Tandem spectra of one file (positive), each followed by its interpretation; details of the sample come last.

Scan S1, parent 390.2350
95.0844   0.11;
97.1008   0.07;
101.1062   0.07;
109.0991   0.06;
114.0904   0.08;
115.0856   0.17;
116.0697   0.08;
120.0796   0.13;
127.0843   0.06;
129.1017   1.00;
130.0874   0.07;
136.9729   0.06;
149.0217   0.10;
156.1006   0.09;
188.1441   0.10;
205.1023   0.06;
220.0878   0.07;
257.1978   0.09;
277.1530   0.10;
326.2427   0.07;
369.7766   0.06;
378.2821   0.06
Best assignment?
Tentative composition C21H32N3O4+. This scan alone may not settle the call. Confidence 0.74. It comes off at 398 s.
Peak assignments: 277.1530: C15H21N2O3+; 257.1978: C17H25N2+; 205.1023: C16H13+; 188.1441: C13H18N+; 156.1006: C8H14NO2+; 149.0217: C8H5O3+; 130.0874: C6H12NO2+; 127.0843: C6H11N2O+; 120.0796: C8H10N+; 116.0697: C5H10NO2+; 115.0856: C5H11N2O+; 114.0904: C6H12NO+; 109.0991: C8H13+; 101.1062: C5H13N2+; 97.1008: C7H13+; 95.0844: C7H11+

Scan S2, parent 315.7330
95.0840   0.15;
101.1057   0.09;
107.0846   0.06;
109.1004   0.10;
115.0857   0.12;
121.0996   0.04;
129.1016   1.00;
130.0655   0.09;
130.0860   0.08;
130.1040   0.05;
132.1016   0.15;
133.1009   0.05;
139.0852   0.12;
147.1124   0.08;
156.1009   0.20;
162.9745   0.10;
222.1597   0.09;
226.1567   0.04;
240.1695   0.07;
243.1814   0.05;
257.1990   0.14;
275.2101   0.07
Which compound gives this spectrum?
Low-mass fragments fit 115.0857 C5H11N2O+, 101.1057 C5H13N2+. No confident formula. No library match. It comes off at 399 s.

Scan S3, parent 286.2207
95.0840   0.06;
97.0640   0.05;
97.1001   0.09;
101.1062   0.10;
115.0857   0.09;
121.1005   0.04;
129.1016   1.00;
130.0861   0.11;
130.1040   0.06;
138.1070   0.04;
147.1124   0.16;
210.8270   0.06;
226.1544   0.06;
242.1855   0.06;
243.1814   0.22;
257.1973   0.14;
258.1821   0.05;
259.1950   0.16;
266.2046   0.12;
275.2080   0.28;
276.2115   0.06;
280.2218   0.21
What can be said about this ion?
Low-mass fragments fit 115.0857 C5H11N2O+, 101.1062 C5H13N2+, 97.1001 C7H13+. No confident formula. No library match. It comes off at 399 s.

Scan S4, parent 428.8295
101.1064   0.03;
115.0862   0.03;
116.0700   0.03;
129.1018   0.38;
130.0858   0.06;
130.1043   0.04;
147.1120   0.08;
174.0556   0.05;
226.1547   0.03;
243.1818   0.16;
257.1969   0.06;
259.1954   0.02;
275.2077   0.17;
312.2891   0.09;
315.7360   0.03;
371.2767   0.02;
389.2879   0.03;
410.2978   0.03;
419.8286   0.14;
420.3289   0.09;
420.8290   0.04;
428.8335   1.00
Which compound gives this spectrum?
Low-mass fragments fit 116.0700 C5H10NO2+, 115.0862 C5H11N2O+, 101.1064 C5H13N2+. No confident formula. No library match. It comes off at 400 s.

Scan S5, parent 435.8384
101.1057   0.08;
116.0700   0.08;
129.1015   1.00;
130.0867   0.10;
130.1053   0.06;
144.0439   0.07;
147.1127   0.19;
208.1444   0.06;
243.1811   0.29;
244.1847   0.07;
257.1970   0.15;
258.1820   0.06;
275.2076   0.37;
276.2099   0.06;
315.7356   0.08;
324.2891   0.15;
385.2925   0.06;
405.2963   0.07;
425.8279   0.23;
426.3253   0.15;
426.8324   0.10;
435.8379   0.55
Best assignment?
Low-mass fragments fit 116.0700 C5H10NO2+, 101.1057 C5H13N2+. No confident formula. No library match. It comes off at 402 s.

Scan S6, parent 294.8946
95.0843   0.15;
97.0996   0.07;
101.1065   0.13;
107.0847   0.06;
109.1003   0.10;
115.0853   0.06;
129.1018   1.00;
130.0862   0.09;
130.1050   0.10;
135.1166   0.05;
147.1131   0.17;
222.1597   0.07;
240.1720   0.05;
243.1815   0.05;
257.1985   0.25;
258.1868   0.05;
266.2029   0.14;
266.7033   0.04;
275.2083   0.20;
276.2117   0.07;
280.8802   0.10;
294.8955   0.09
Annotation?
No confident formula. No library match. It comes off at 402 s.

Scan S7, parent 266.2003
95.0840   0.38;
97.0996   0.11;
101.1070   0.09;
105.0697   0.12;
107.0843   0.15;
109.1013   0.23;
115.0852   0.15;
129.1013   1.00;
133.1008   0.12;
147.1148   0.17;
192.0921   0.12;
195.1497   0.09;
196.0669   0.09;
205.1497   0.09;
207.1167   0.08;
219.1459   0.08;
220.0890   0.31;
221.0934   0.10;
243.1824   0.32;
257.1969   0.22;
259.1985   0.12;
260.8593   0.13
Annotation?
Low-mass fragments fit 101.1070 C5H13N2+. No confident formula. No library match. It comes off at 403 s.

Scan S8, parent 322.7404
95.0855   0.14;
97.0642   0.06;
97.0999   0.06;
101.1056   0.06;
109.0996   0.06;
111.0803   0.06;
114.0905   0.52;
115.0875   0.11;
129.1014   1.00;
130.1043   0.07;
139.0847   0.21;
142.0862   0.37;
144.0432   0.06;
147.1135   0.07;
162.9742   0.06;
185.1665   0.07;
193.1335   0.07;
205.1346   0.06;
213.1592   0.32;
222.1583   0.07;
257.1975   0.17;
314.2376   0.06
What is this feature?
Low-mass fragments fit 115.0875 C5H11N2O+, 101.1056 C5H13N2+, 97.0999 C7H13+, 95.0855 C7H11+. No confident formula. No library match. It comes off at 403 s.

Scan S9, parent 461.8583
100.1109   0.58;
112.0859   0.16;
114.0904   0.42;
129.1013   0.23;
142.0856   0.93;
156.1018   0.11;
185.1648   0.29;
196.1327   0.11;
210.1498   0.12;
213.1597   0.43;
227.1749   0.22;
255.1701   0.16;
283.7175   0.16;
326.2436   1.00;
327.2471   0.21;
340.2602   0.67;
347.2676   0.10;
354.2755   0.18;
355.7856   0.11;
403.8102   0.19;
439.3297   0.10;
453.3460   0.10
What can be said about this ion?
Low-mass fragments fit 100.1109 C6H14N+. No confident formula. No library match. It comes off at 404 s.

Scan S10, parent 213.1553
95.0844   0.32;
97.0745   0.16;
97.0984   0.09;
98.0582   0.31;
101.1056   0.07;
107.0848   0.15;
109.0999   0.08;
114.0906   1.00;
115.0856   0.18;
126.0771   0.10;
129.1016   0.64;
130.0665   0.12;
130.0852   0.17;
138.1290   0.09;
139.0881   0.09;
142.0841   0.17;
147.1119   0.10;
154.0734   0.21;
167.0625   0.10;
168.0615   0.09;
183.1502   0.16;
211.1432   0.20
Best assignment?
Low-mass fragments fit 101.1056 C5H13N2+. No confident formula. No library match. It comes off at 405 s.

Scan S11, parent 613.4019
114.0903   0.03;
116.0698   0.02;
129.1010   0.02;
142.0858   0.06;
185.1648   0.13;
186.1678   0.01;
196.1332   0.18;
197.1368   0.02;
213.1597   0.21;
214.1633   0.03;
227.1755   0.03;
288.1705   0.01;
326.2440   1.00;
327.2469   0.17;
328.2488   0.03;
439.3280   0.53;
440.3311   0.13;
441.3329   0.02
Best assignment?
Tentative composition C33H53N6O5+. Confidence 0.58. It comes off at 405 s.
Candidates for C33H52N6O5 [M+H]+, with the chance of each: CNC(C(=O)NC(C(=O)N(C)C(C(=O)N(C)C(C(=O)NCC(=O)c1c[nH]c2ccccc12)C(C)C)C(C)C)C(C)C)C(C)C (in silico), p=12%; other, p=88%
Peak assignments: 213.1597: C11H21N2O2+; 196.1332: C11H18NO2+; 185.1648: C10H21N2O+; 142.0858: C7H12NO2+

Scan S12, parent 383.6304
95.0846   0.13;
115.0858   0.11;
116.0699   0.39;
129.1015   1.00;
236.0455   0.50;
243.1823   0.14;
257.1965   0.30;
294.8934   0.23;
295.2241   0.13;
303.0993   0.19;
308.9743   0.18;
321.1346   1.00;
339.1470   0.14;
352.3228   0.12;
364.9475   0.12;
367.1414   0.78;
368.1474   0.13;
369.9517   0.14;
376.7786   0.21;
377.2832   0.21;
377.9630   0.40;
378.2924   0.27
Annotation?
Low-mass fragments fit 116.0699 C5H10NO2+, 115.0858 C5H11N2O+. No confident formula. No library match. It comes off at 406 s.

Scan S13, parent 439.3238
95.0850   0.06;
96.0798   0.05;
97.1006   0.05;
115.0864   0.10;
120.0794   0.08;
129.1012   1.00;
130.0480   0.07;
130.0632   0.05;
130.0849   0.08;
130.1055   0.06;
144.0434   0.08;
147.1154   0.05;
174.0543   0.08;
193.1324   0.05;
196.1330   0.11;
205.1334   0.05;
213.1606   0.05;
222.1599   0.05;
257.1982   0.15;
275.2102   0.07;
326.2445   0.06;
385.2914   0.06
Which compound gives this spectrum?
Low-mass fragments fit 115.0864 C5H11N2O+, 97.1006 C7H13+. No confident formula. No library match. It comes off at 406 s.

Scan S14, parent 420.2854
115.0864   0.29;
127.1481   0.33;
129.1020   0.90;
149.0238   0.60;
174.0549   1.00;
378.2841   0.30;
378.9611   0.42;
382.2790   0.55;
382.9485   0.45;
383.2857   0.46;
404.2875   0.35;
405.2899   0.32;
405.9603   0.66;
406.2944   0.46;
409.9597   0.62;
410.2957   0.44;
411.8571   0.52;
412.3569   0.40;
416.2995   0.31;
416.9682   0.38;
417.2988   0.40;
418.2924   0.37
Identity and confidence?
Low-mass fragments fit 127.1481 C9H19+, 115.0864 C5H11N2O+. No confident formula. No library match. It comes off at 407 s.

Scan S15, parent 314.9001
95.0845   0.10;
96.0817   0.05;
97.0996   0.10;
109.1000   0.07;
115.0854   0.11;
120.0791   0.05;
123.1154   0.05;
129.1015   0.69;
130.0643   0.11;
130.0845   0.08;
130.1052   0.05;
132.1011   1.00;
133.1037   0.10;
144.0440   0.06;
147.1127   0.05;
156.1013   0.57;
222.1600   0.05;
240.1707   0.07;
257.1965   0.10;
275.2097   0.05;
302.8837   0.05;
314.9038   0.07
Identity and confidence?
Low-mass fragments fit 97.0996 C7H13+. No confident formula. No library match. It comes off at 408 s.

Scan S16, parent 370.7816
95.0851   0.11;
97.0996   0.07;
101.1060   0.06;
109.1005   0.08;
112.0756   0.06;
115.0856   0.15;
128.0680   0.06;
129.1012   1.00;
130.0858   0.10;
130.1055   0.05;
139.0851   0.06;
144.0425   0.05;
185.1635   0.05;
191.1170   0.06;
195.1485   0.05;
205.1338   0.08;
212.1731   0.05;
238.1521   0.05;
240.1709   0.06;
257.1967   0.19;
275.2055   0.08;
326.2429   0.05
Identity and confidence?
Low-mass fragments fit 115.0856 C5H11N2O+, 101.1060 C5H13N2+, 97.0996 C7H13+. No confident formula. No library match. It comes off at 409 s.

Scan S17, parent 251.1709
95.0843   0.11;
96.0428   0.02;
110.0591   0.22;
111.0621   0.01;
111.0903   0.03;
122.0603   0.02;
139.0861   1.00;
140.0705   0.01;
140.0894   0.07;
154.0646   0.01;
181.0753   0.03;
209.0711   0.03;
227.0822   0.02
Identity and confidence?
Candidate ion formulas, none certain: C14H23N2O2+ 0.30. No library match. It comes off at 410 s.

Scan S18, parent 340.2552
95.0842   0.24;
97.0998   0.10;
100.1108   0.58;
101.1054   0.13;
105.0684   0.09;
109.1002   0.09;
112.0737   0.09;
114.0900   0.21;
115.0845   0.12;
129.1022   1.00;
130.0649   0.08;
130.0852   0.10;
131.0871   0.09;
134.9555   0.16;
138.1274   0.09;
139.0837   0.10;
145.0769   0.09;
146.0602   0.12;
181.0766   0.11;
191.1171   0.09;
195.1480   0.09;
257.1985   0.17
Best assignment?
Low-mass fragments fit 115.0845 C5H11N2O+, 101.1054 C5H13N2+, 100.1108 C6H14N+, 97.0998 C7H13+. Candidate ion formulas, none certain: C18H34N3O3+ 0.13. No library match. It comes off at 411 s.

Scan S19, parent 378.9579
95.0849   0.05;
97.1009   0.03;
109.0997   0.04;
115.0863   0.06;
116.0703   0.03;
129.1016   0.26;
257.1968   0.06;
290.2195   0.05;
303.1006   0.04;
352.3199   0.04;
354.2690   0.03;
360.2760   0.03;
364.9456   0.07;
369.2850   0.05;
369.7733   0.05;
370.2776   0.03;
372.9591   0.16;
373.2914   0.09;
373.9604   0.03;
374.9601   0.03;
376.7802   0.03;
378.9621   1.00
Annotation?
Low-mass fragments fit 116.0703 C5H10NO2+, 115.0863 C5H11N2O+, 97.1009 C7H13+. No confident formula. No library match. It comes off at 411 s.

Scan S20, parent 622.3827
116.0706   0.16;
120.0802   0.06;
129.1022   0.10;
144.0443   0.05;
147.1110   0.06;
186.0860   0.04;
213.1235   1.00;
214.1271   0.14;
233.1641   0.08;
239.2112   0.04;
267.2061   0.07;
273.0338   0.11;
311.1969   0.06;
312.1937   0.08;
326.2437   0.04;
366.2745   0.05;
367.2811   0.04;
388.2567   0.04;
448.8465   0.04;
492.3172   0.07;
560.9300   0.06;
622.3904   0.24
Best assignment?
Tentative composition C31H52N5O8+. Confidence 0.51. It comes off at 412 s.
Peak assignments: 312.1937: C20H26NO2+; 239.2112: C14H27N2O+; 233.1641: C14H21N2O+; 213.1235: C10H17N2O3+; 147.1110: C6H15N2O2+; 144.0443: C9H6NO+; 120.0802: C8H10N+; 116.0706: C5H10NO2+

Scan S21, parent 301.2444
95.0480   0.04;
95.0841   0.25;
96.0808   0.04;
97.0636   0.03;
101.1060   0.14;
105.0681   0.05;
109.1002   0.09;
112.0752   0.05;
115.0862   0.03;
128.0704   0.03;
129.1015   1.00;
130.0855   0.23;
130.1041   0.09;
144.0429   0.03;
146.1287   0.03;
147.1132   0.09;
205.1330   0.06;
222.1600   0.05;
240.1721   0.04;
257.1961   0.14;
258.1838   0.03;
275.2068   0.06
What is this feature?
[M+H]+ of C16H32N2O3; best candidate, uncertain: Lys-C10:0, CCCCCCCCCC(=O)NC(CCCCN)C(=O)O. Class: Carboxylic acids and derivatives. This scan alone may not settle the call. Confidence 0.63. It comes off at 412 s.
Candidates for C16H32N2O3 [M+H]+, with the chance of each: Lys-C10:0, CCCCCCCCCC(=O)NC(CCCCN)C(=O)O, p=63%; other, p=37%
Peak assignments: 147.1132: C6H15N2O2+; 130.0855: C6H12NO2+; 112.0752: C6H10NO+; 109.1002: C8H13+; 105.0681: C8H9+; 101.1060: C5H13N2+; 95.0841: C7H11+

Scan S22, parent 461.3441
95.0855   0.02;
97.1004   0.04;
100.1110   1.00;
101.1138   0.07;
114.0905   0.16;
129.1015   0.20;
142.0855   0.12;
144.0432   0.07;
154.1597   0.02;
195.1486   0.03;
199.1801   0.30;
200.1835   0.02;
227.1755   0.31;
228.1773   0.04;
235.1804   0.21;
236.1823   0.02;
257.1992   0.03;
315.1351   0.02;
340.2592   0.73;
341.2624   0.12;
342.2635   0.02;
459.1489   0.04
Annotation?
Likely formula C26H44N4O3 ([M+H]+, ion C26H45N4O3+). Confidence 0.80. It comes off at 414 s.
Peak assignments: 235.1804: C14H23N2O+; 199.1801: C11H23N2O+; 144.0432: C9H6NO+; 142.0855: C7H12NO2+; 114.0905: C6H12NO+; 100.1110: C6H14N+

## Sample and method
Species: Photorhabdus or Xenorhabdus
Instrument: impact
Preparation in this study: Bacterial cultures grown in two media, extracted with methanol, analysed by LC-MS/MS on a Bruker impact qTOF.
Material: bacterial culture extract
Method: Bruker impact qTOF LC-MS/MS
Extract: methanol
Dataset: PhotoXeno Thai screen
